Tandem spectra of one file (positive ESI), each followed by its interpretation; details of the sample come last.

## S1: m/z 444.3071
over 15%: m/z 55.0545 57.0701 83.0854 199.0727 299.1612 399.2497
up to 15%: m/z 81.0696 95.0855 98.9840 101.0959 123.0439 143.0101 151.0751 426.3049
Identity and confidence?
Ion C20H47NO7P+, likely [M+NH4]+ of C20H43O7P; structure open. (p = 0.86). RT 183 s.
Peaks:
- 55.0545 C4H7+
- 57.0701 C4H9+
- 81.0696 C6H9+
- 83.0854 C6H11+
- 95.0855 C7H11+
- 98.9840 H4O4P+
- 101.0959 C6H13O+
- 123.0439 C7H7O2+
- 143.0101 C2H8O5P+
- 151.0751 C9H11O2+
- 199.0727 C6H16O5P+
- 299.1612 C12H28O6P+
- 399.2497 C18H40O7P+ (C2H7N lost)

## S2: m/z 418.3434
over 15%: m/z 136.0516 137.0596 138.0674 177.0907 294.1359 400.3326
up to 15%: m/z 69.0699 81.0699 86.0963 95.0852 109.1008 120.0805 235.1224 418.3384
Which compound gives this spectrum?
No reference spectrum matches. Formula: undetermined. Mass differences fit H2O to 400.3326. Small ions: 137.0596 C8H9O2+, 120.0805 C8H10N+, 109.1008 C8H13+, 95.0852 C7H11+, 86.0963 C5H12N+, 81.0699 C6H9+, 69.0699 C5H9+. RT 199 s.

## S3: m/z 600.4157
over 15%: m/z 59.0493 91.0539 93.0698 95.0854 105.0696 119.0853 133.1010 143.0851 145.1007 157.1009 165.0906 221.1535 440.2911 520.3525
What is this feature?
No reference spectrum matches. Ranked ion formulas (unconfirmed): C36H59NO4P+ (100% of fragment height). Small ions: 157.1009 C12H13+, 145.1007 C11H13+, 143.0851 C11H11+, 133.1010 C10H13+, 119.0853 C9H11+, 105.0696 C8H9+, 95.0854 C7H11+, 93.0698 C7H9+, 91.0539 C7H7+, 59.0493 C3H7O+. Commonly read as 91.0539 (benzyl or tropylium), though other structures fit. RT 200 s.

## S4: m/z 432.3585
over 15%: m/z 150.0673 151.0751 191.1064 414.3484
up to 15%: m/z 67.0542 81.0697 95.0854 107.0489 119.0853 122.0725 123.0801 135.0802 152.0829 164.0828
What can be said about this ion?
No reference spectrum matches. Ranked ion formulas (unconfirmed): C26H46N3O2+ (97% of fragment height). If right, neutral C26H45N3O2, [M+H]+. If C26H46N3O2+: fragment formulas: 414.3484 C26H44N3O+, 191.1064 C12H15O2+, 151.0751 C9H11O2+, 123.0801 C8H11O+, 119.0853 C9H11+, 95.0854 C7H11+. Mass differences fit H2O to 414.3484. RT 202 s.

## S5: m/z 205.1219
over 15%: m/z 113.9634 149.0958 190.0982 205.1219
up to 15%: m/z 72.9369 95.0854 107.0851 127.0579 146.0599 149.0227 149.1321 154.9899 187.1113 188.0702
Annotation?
Best ion formula, uncertain: C13H17O2+. The call may need more than this one scan. RT 216 s.

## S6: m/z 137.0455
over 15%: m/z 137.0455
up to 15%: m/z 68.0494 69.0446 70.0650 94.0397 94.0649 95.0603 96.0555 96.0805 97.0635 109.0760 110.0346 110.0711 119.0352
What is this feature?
[M+H]+ of C5H4N4O; best candidate, uncertain: Hypoxanthine, Oc1ncnc2nc[nH]c12. RT 224 s.

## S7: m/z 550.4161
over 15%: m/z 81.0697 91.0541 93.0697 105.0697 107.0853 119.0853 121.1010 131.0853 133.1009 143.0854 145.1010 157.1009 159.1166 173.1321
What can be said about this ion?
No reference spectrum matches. Formula: undetermined. Small ions: 173.1321 C13H17+, 159.1166 C12H15+, 157.1009 C12H13+, 145.1010 C11H13+, 143.0854 C11H11+, 133.1009 C10H13+, 131.0853 C10H11+, 121.1010 C9H13+, 119.0853 C9H11+, 107.0853 C8H11+, 105.0697 C8H9+, 93.0697 C7H9+, 91.0541 C7H7+, 81.0697 C6H9+. Commonly read as 91.0541 (benzyl or tropylium), though other structures fit. RT 225 s.

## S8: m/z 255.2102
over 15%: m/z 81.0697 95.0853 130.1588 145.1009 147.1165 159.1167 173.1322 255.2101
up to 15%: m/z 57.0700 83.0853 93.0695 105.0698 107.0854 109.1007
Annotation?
Composition C19H27+; not identified further. (p = 1.00). RT 239 s.
Peaks:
- 57.0700 C4H9+
- 81.0697 C6H9+
- 83.0853 C6H11+
- 93.0695 C7H9+
- 95.0853 C7H11+
- 105.0698 C8H9+
- 107.0854 C8H11+
- 109.1007 C8H13+
- 145.1009 C11H13+
- 147.1165 C11H15+
- 159.1167 C12H15+ (C7H12 lost)
- 173.1322 C13H17+ (C6H10 lost)
- 255.2101 precursor

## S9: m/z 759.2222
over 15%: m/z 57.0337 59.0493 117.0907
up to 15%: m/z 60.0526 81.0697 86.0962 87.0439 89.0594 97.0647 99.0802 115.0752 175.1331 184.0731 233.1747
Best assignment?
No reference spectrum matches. Ranked ion formulas (unconfirmed): C35H39N2O17+ (90% of fragment height). Small ions: 117.0907 C6H13O2+, 115.0752 C6H11O2+, 87.0439 C4H7O2+, 81.0697 C6H9+, 59.0493 C3H7O+, 57.0337 C3H5O+. RT 250 s.

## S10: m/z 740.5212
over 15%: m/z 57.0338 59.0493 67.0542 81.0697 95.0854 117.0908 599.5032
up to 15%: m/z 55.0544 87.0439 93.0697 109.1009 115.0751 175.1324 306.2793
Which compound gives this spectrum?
Best ion formula, uncertain: C41H75NO8P+. (p = 0.83). RT 253 s.
Peaks:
- 55.0544 C4H7+
- 57.0338 C3H5O+
- 59.0493 C3H7O+
- 67.0542 C5H7+
- 81.0697 C6H9+
- 87.0439 C4H7O2+
- 93.0697 C7H9+
- 95.0854 C7H11+
- 109.1009 C8H13+
- 115.0751 C6H11O2+
- 117.0908 C6H13O2+
- 175.1324 C9H19O3+
- 306.2793 C20H36NO+
- 599.5032 C39H67O4+

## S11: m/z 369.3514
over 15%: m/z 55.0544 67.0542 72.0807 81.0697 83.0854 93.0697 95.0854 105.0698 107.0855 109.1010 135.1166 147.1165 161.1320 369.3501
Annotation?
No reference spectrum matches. Formula: undetermined. Small ions: 161.1320 C12H17+, 147.1165 C11H15+, 135.1166 C10H15+, 109.1010 C8H13+, 107.0855 C8H11+, 105.0698 C8H9+, 95.0854 C7H11+, 93.0697 C7H9+, 83.0854 C6H11+, 81.0697 C6H9+, 72.0807 C4H10N+, 67.0542 C5H7+, 55.0544 C4H7+. RT 356 s.

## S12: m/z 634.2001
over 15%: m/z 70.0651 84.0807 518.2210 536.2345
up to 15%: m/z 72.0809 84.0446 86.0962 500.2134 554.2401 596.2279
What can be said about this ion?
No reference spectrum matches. Formula: undetermined. Small ions: 86.0962 C5H12N+, 84.0807 C5H10N+, 84.0446 C4H6NO+, 72.0809 C4H10N+, 70.0651 C4H8N+. Commonly read as 84.0807 (lysine or pipecolate immonium), 70.0651 (proline immonium), though other structures fit. RT 367 s.

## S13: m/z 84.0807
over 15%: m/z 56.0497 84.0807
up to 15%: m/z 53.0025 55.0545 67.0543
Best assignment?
Composition C5H10N+; not identified further. This scan alone may not settle the call. (p = 0.98). RT 405 s.
Peaks:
- 56.0497 C3H6N+ (C2H4 lost)
- 84.0807 precursor

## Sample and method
Sample origin: Mus musculus
MS platform: Q Exactive
Study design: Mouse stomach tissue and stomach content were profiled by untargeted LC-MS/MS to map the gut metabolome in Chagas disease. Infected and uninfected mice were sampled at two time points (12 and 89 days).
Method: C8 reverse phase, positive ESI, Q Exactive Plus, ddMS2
Material: stomach tissue
Study: Mice GIMap Stomach Positive
